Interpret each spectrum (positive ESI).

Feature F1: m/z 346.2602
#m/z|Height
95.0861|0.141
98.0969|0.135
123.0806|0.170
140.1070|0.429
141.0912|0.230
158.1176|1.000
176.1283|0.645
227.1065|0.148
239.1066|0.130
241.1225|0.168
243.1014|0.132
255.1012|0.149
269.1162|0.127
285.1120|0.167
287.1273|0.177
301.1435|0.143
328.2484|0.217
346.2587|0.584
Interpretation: Ion C18H36NO5+, likely [M+H]+ of C18H35NO5; structure open. Retention 6.1 min.
Annotated peaks: 95.0861 = C7H11+; 98.0969 = C6H12N+; 123.0806 = C8H11O+; 140.1070 = C8H14NO+; 141.0912 = C8H13O2+; 158.1176 = C8H16NO2+; 176.1283 = C8H18NO3+; 328.2484 = C18H34NO4+ (loss of H2O); 346.2587 = C18H36NO5+ (precursor)

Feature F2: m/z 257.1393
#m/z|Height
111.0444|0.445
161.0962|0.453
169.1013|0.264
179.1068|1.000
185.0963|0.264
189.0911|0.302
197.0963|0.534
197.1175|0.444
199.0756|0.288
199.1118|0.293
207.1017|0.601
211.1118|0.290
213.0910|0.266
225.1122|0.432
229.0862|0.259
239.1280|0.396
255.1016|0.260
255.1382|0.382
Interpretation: Tentative composition C13H21O5+. Retention 6.1 min.
Annotated peaks: 111.0444 = C6H7O2+; 161.0962 = C11H13O+ (loss of C2H8O4); 179.1068 = C11H15O2+ (loss of C2H6O3); 185.0963 = C13H13O+ (loss of H8O4); 189.0911 = C12H13O2+ (loss of CH8O3); 197.1175 = C11H17O3+ (loss of C2H4O2); 207.1017 = C12H15O3+ (loss of CH6O2); 225.1122 = C12H17O4+ (loss of CH4O); 239.1280 = C13H19O4+ (loss of H2O)
Structure candidates for C13H20O5 [M+H]+, most likely first: methyl 7-(3-hydroxy-2,5-dioxocyclopentyl)heptanoate, COC(=O)CCCCCCC1C(=O)CC(O)C1=O: 0.09; COC(=O)C=C(C)CCC(O)C1(C)CCC(=O)O1: 0.06; methyl 7-(5-methyl-2,4-dioxooxolan-3-yl)heptanoate, COC(=O)CCCCCCC1C(=O)OC(C)C1=O: 0.03; none of these: 0.82

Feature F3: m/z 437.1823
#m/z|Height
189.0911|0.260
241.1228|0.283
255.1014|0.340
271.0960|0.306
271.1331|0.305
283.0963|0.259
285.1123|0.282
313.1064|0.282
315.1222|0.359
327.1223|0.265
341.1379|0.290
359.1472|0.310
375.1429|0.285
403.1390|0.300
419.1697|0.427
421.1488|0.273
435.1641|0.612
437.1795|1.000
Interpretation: Tentative composition C22H29O9+. Retention 6.1 min.
Annotated peaks: 189.0911 = C12H13O2+; 241.1228 = C16H17O2+; 255.1014 = C16H15O3+; 271.0960 = C16H15O4+; 271.1331 = C17H19O3+; 285.1123 = C17H17O4+; 315.1222 = C18H19O5+; 327.1223 = C19H19O5+; 341.1379 = C20H21O5+ (loss of C2H8O4); 375.1429 = C20H23O7+ (loss of C2H6O2); 403.1390 = C21H23O8+ (loss of CH6O); 419.1697 = C22H27O8+ (loss of H2O); 421.1488 = C21H25O9+ (loss of CH4); 437.1795 = C22H29O9+ (precursor)

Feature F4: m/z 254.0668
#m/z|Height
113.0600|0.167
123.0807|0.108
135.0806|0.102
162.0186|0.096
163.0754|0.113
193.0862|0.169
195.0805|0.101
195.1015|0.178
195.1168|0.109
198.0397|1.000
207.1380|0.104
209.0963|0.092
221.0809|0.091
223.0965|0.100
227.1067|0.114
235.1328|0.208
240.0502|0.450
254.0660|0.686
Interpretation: Ion C11H12NO6+, likely [M+H]+ of C11H11NO6; structure open. Retention 6.1 min.
Annotated peaks: 113.0600 = C6H9O2+; 123.0807 = C8H11O+; 135.0806 = C9H11O+; 163.0754 = C10H11O2+ (loss of CHNO4); 198.0397 = C8H8NO5+ (loss of C3H4O); 240.0502 = C10H10NO6+ (loss of CH2); 254.0660 = C11H12NO6+ (precursor)

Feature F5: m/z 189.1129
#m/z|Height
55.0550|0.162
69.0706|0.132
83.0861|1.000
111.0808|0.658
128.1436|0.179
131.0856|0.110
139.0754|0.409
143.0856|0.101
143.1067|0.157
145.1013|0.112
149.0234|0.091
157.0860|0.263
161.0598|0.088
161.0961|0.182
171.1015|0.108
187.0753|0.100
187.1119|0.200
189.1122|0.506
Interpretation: Tentatively Azelaic acid, O=C(O)CCCCCCCC(=O)O or a related isomer (C9H16O4, [M+H]+). Retention 6.2 min.
Annotated peaks: 55.0550 = C4H7+; 69.0706 = C5H9+; 83.0861 = C6H11+; 111.0808 = C7H11O+ (loss of C2H6O3); 139.0754 = C8H11O2+ (loss of CH6O2); 143.1067 = C8H15O2+ (loss of CH2O2); 157.0860 = C8H13O3+ (loss of CH4O); 171.1015 = C9H15O3+ (loss of H2O); 189.1122 = C9H17O4+ (precursor)
Structure candidates for C9H16O4 [M+H]+, most likely first: Suberic acid monomethyl ester, COC(=O)CCCCCCC(=O)O: 0.08; Azelaic acid, O=C(O)CCCCCCCC(=O)O: 0.04; none of these: 0.88

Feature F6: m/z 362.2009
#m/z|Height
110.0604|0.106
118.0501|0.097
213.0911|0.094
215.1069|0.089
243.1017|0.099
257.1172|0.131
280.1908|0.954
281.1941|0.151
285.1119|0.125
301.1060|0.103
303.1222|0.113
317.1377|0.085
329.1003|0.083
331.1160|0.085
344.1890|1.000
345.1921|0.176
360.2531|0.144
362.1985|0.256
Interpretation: Reads as calcium adduct ion (CaC17H30N4O2+). Retention 6.2 min.

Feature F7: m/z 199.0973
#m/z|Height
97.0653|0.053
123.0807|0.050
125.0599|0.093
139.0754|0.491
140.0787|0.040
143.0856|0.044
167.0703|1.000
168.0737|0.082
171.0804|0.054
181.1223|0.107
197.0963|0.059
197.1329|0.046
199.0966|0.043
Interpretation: Ion C10H15O4+, likely [M+H]+ of C10H14O4; structure open. Retention 6.2 min.
Annotated peaks: 97.0653 = C6H9O+; 123.0807 = C8H11O+ (loss of C2H4O3); 125.0599 = C7H9O2+ (loss of C3H6O2); 139.0754 = C8H11O2+ (loss of C2H4O2); 167.0703 = C9H11O3+ (loss of CH4O); 199.0966 = C10H15O4+ (precursor)

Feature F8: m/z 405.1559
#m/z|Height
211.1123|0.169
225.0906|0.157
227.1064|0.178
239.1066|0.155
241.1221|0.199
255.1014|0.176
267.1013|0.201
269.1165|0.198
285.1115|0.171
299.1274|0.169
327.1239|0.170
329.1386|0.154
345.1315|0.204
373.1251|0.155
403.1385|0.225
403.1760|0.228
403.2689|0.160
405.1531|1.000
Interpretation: Tentative composition C21H25O8+. Retention 6.2 min.
Annotated peaks: 211.1123 = C15H15O+; 225.0906 = C15H13O2+; 227.1064 = C15H15O2+; 239.1066 = C16H15O2+; 241.1221 = C16H17O2+; 255.1014 = C16H15O3+; 267.1013 = C17H15O3+; 269.1165 = C17H17O3+; 285.1115 = C17H17O4+; 299.1274 = C18H19O4+; 327.1239 = C19H19O5+ (loss of C2H6O3); 329.1386 = C19H21O5+ (loss of C2H4O3); 405.1531 = C21H25O8+ (precursor)

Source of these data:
Listed for the study as a whole: Synechococcus, environmental samples
MS platform: Q Exactive HF-X
Study design: Interlaboratory comparison of LC-MS analysis of marine dissolved organic matter and algal extracts. Runs are replicate injections of DOM samples and blanks from one lab in positive mode.
Preparation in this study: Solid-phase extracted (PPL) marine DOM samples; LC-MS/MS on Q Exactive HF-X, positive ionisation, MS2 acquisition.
Method: positive mode, MS2, Q Exactive HF-X
Data set: DOM Interlab-LCMS 2021 - lab 18
Keywords: DOM, Interlab LCMS
